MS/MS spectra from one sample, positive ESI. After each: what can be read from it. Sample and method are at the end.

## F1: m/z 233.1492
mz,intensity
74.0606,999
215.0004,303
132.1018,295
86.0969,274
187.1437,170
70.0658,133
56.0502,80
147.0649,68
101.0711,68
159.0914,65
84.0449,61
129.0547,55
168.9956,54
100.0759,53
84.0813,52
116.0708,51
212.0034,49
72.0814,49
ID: Fragments with one fitting formula: 129.0547 C6H9O3+, 101.0711 C4H9N2O+, 100.0759 C5H10NO+, 86.0969 C5H12N+, 84.0449 C4H6NO+, 74.0606 C3H8NO+, 70.0658 C4H8N+, 56.0502 C3H6N+. RT 7.5 min.

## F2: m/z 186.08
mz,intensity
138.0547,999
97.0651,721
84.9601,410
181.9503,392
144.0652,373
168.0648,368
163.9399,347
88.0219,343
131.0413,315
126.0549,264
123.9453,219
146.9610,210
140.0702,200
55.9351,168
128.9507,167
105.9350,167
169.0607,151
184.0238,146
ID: Unassigned. RT 7.6 min.

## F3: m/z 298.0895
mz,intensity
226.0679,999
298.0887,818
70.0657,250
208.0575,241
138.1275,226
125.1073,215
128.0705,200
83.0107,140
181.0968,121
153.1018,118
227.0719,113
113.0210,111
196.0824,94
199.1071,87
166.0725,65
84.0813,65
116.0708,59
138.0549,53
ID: Fragments with one fitting formula: 116.0708 C5H10NO2+, 84.0813 C5H10N+, 70.0657 C4H8N+. RT 7.6 min.

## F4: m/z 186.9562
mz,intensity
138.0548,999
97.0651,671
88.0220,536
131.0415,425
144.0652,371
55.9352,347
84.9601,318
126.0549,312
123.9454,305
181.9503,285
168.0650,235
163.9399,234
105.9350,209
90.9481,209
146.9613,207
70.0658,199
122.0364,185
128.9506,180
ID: Likely inorganic or metal-containing ion. A better scan would help confirm this. RT 7.6 min.

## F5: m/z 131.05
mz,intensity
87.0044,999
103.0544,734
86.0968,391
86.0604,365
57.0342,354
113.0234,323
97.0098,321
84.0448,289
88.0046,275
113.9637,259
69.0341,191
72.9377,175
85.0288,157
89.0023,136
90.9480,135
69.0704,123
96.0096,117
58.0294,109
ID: Fragments with one fitting formula: 103.0544 C8H7+, 69.0704 C5H9+. RT 7.5 min.

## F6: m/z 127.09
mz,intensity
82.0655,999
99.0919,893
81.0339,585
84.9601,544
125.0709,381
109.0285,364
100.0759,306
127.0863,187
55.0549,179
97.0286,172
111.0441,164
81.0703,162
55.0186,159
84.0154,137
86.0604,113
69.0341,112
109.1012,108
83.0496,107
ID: Not annotated. RT 7.5 min.

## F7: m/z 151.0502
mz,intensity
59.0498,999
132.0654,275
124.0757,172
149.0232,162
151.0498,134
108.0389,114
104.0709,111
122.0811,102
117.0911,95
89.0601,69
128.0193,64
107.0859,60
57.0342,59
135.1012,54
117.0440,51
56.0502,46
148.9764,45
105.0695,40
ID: Fragments with one fitting formula: 59.0498 C3H7O+, 57.0342 C3H5O+. RT 7.4 min.

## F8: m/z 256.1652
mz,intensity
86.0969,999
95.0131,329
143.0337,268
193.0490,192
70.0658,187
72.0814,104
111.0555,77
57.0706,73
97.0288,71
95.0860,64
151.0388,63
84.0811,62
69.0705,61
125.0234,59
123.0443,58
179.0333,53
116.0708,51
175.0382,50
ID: Fragments with one fitting formula: 111.0555 C5H7N2O+, 97.0288 C5H5O2+, 95.0860 C7H11+, 95.0131 C5H3O2+, 86.0969 C5H12N+, 72.0814 C4H10N+, 70.0658 C4H8N+, 57.0706 C4H9+. RT 7.5 min.

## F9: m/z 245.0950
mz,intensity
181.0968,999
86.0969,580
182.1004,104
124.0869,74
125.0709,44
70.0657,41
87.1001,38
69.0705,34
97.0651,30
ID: Fragments with one fitting formula: 86.0969 C5H12N+. RT 7.5 min.

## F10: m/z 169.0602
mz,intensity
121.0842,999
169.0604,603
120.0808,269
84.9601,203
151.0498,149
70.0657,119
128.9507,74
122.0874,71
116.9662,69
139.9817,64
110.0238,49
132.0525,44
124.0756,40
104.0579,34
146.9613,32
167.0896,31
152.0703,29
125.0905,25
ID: Fragments with one fitting formula: 70.0657 C4H8N+. RT 7.5 min.

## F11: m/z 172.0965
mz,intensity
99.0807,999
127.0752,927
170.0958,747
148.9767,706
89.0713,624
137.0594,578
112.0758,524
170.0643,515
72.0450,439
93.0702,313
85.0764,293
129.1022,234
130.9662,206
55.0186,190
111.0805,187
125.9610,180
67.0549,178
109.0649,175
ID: Fragments with one fitting formula: 112.0758 C6H10NO+, 111.0805 C7H11O+, 109.0649 C7H9O+, 99.0807 C6H11O+, 93.0702 C7H9+, 72.0450 C3H6NO+, 67.0549 C5H7+, 55.0186 C3H3O+. RT 7.4 min.

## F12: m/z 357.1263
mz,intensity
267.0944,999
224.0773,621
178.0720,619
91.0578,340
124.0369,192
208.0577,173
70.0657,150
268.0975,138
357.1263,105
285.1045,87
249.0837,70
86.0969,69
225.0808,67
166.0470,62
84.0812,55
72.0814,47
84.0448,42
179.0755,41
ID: Fragments with one fitting formula: 86.0969 C5H12N+, 84.0812 C5H10N+, 70.0657 C4H8N+. RT 7.4 min.

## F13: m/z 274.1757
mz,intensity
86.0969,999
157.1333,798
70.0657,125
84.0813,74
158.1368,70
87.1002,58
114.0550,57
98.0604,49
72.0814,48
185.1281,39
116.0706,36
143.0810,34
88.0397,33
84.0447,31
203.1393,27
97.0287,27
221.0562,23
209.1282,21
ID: Fragments with one fitting formula: 114.0550 C5H8NO2+, 86.0969 C5H12N+, 84.0813 C5H10N+, 70.0657 C4H8N+. RT 7.4 min.

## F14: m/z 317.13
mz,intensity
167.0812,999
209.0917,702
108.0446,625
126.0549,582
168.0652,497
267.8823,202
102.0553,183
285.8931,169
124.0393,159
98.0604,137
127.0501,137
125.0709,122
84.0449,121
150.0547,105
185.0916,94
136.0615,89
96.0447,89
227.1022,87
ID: Fragments with one fitting formula: 127.0501 C5H7N2O2+, 108.0446 C6H6NO+, 102.0553 C4H8NO2+, 98.0604 C5H8NO+, 96.0447 C5H6NO+, 84.0449 C4H6NO+. RT 7.4 min.

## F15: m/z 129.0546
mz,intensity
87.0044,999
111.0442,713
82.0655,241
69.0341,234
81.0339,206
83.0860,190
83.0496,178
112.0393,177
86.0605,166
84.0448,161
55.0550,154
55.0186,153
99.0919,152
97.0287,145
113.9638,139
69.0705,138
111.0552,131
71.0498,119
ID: Fragments with one fitting formula: 111.0442 C6H7O2+, 97.0287 C5H5O2+, 84.0448 C4H6NO+, 83.0496 C5H7O+, 81.0339 C5H5O+, 69.0341 C4H5O+, 55.0550 C4H7+, 55.0186 C3H3O+. RT 7.6 min.

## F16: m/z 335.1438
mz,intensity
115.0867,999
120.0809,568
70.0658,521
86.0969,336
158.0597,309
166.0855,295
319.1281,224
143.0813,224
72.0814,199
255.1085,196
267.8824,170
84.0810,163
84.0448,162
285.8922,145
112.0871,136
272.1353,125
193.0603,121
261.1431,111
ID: Fragments with one fitting formula: 143.0813 C6H11N2O2+, 120.0809 C8H10N+, 115.0867 C5H11N2O+, 86.0969 C5H12N+, 84.0810 C5H10N+, 84.0448 C4H6NO+, 72.0814 C4H10N+, 70.0658 C4H8N+. RT 7.5 min.

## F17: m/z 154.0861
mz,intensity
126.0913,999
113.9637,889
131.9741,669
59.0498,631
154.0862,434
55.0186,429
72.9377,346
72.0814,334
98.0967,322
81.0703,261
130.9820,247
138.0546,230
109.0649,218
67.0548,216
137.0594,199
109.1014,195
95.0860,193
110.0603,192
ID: Fragments with one fitting formula: 109.0649 C7H9O+, 98.0967 C6H12N+, 95.0860 C7H11+, 81.0703 C6H9+, 72.0814 C4H10N+, 67.0548 C5H7+, 59.0498 C3H7O+, 55.0186 C3H3O+. RT 7.5 min.

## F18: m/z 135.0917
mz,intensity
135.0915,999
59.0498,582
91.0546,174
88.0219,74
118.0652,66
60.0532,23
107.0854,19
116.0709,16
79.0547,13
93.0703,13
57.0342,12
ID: Fragments with one fitting formula: 118.0652 C8H8N+, 91.0546 C7H7+. RT 7.7 min.

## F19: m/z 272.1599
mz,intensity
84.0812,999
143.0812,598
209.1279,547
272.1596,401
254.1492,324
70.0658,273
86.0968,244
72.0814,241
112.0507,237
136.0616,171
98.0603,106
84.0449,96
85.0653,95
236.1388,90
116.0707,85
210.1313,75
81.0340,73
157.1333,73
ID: Fragments with one fitting formula: 143.0812 C6H11N2O2+, 112.0507 C4H6N3O+, 98.0603 C5H8NO+, 86.0968 C5H12N+, 84.0812 C5H10N+, 84.0449 C4H6NO+, 72.0814 C4H10N+, 70.0658 C4H8N+. RT 7.5 min.

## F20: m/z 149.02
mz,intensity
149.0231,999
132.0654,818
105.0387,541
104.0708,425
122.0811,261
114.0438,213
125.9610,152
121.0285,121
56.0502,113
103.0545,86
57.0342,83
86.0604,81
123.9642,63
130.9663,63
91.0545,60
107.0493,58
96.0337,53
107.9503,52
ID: Fragments with one fitting formula: 57.0342 C3H5O+. RT 7.4 min.

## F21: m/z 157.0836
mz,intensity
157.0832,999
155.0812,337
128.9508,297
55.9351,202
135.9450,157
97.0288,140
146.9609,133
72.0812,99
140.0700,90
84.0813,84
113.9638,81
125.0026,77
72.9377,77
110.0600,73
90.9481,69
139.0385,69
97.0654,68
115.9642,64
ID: Fragments with one fitting formula: 97.0288 C5H5O2+, 84.0813 C5H10N+. RT 7.6 min.

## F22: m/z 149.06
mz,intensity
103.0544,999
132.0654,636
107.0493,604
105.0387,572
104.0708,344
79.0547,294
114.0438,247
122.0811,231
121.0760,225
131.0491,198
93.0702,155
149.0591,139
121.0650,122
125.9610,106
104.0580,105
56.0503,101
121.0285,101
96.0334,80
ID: Fragments with one fitting formula: 121.0650 C8H9O+, 107.0493 C7H7O+, 103.0544 C8H7+, 93.0702 C7H9+, 79.0547 C6H7+, 56.0503 C3H6N+. RT 7.5 min.

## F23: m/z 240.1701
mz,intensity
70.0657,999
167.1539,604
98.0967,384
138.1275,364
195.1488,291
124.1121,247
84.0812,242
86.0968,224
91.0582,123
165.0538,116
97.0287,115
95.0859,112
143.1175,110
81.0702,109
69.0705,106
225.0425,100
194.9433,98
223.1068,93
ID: Fragments with one fitting formula: 138.1275 C9H16N+, 124.1121 C8H14N+, 98.0967 C6H12N+, 97.0287 C5H5O2+, 95.0859 C7H11+, 86.0968 C5H12N+, 84.0812 C5H10N+, 70.0657 C4H8N+. RT 7.5 min.

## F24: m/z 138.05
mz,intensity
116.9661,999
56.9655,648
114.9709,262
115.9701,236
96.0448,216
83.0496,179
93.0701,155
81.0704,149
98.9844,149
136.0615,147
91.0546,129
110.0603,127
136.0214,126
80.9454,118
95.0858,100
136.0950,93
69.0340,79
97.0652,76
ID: Fragments with one fitting formula: 93.0701 C7H9+, 91.0546 C7H7+. RT 7.6 min.

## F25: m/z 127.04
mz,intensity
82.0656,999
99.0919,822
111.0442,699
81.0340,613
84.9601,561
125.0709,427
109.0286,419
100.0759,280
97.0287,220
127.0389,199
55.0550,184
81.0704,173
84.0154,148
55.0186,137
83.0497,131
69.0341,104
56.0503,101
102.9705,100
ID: Fragments with one fitting formula: 111.0442 C6H7O2+, 109.0286 C6H5O2+, 97.0287 C5H5O2+, 83.0497 C5H7O+, 81.0340 C5H5O+, 69.0341 C4H5O+, 55.0550 C4H7+, 55.0186 C3H3O+. RT 7.5 min.

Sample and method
Organism: Nostoc punctiforme
MS platform: Q Exactive
Preparation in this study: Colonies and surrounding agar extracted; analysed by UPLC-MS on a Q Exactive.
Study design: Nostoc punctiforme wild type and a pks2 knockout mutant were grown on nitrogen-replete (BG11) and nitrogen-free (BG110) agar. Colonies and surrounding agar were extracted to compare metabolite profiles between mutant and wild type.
Sample: extract: colony and surrounding agar; strain: ATCC 29133 (PCC 73102); medium: BG110 agar (no nitrogen); genotype: wild type
Study: Nostoc punctiforme ATCC 29133
